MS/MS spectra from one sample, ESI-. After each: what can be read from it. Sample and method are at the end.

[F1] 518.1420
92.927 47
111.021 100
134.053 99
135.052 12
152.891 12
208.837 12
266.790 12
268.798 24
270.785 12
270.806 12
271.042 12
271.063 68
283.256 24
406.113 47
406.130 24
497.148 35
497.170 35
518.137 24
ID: Tentative formulas, best first: C24H28N3O6S2-, score 0.08. Elutes at 165 s.

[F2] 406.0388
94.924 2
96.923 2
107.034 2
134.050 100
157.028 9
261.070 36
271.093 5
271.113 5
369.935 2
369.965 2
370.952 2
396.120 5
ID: Tentative formulas, best first: C10H17NO14P-, score 0.15. Elutes at 167 s.

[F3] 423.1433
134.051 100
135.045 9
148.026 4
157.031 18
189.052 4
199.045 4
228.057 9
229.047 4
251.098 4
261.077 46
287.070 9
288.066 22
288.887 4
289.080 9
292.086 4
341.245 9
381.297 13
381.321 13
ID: Tentative formulas, best first: C16H27N2O9S-, score 0.13. Elutes at 167 s.

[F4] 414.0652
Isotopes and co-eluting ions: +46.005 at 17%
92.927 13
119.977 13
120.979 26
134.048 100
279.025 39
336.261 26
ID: Tentative formulas, best first: C12H20N3O9S2-, score 0.11. Elutes at 168 s.

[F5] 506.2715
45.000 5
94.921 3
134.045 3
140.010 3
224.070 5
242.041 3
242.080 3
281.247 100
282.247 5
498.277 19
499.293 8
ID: Tentative formulas, best first: C20H45NO11P-, score 0.11. Elutes at 168 s.

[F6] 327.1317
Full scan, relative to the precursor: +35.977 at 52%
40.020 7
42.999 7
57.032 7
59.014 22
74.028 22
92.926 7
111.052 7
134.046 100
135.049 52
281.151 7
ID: Fragments with one fitting formula: 59.014 C2H3O2-, 40.020 C2H2N-. Elutes at 168 s.

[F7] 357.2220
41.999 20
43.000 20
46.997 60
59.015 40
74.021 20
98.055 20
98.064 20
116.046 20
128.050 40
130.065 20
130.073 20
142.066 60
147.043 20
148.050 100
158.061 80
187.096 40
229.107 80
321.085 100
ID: Fragments with one fitting formula: 59.015 C2H3O2-. Elutes at 169 s.

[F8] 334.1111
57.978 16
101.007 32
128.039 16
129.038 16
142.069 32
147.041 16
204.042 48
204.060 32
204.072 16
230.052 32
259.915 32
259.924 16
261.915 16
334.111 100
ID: Tentative composition C20H16NO4-. A better scan would help confirm this. Much of the strong signal is not assigned to this ion. Elutes at 170 s.

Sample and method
Species: Homo sapiens
Instrument: ABI Sciex 6600 TripleTOF
Genotype: wild type
Strain: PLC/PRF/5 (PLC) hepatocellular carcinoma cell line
Material: Cultured cells
Run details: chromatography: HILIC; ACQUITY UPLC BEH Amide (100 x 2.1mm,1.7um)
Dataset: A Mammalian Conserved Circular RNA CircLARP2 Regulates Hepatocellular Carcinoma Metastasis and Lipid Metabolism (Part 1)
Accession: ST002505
